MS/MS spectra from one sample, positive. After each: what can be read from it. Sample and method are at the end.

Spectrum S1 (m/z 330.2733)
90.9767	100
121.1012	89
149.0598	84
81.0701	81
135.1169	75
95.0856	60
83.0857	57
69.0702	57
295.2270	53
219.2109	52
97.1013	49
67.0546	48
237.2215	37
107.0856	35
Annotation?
Ion formula probably C19H37O4+. What was isolated is the M+1 isotope of that ion. Confidence 0.60. RT = 4.9 min

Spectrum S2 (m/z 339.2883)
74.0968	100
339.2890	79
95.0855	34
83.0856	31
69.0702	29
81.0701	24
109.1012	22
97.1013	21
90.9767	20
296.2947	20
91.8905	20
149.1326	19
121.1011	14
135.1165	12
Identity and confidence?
Ion formula probably C21H39O3+. Confidence 0.50. RT = 5.1 min.
Annotated peaks: 69.0702 = C5H9+; 81.0701 = C6H9+; 83.0856 = C6H11+; 95.0855 = C7H11+; 97.1013 = C7H13+; 109.1012 = C8H13+; 121.1011 = C9H13+; 135.1165 = C10H15+; 149.1326 = C11H17+; 339.2890 = C21H39O3+ precursor

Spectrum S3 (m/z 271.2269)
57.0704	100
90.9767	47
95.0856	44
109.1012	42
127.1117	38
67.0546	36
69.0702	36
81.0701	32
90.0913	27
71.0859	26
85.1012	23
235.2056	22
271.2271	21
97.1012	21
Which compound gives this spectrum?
Ion formula C16H31O3+; adduct and structure open. A better scan would help confirm this. Confidence 0.97. RT = 5.4 min.
Ranked candidates for C16H30O3 [M+H]+: 9-Oxohexadecanoic acid, CCCCCCCC(=O)CCCCCCCC(=O)O (0.22); 10-keto palmitic acid, CCCCCCC(=O)CCCCCCCCC(=O)O (0.05); not listed (0.73)
Annotated peaks: 57.0704 = C4H9+; 67.0546 = C5H7+; 69.0702 = C5H9+; 71.0859 = C5H11+; 81.0701 = C6H9+; 85.1012 = C6H13+; 95.0856 = C7H11+; 97.1012 = C7H13+; 109.1012 = C8H13+; 127.1117 = C8H15O+; 235.2056 = C16H27O+ loss of 2 H2O; 271.2271 = C16H31O3+ precursor

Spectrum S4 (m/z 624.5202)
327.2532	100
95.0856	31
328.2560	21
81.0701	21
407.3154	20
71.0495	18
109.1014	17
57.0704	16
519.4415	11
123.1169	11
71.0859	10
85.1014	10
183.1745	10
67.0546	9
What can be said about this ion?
Ion formula probably C37H70NO6+. RT = 6.5 min.
Annotated peaks: 57.0704 = C4H9+; 67.0546 = C5H7+; 71.0495 = C4H7O+; 71.0859 = C5H11+; 81.0701 = C6H9+; 85.1014 = C6H13+; 95.0856 = C7H11+; 109.1014 = C8H13+; 123.1169 = C9H15+; 183.1745 = C12H23O+; 327.2532 = C19H35O4+; 407.3154 = C25H43O4+; 519.4415 = C33H59O4+

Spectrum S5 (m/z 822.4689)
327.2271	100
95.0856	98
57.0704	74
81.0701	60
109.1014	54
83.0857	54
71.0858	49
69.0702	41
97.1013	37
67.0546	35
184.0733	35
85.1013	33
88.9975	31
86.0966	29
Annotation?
Small ions: 109.1014 C8H13+, 97.1013 C7H13+, 95.0856 C7H11+, 86.0966 C5H12N+, 85.1013 C6H13+, 83.0857 C6H11+, 81.0701 C6H9+, 71.0858 C5H11+, 69.0702 C5H9+, 67.0546 C5H7+. RT = 6.5 min

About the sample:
Species: Homo sapiens
Mass spectrometer: Q Exactive
Sample: material: human milk
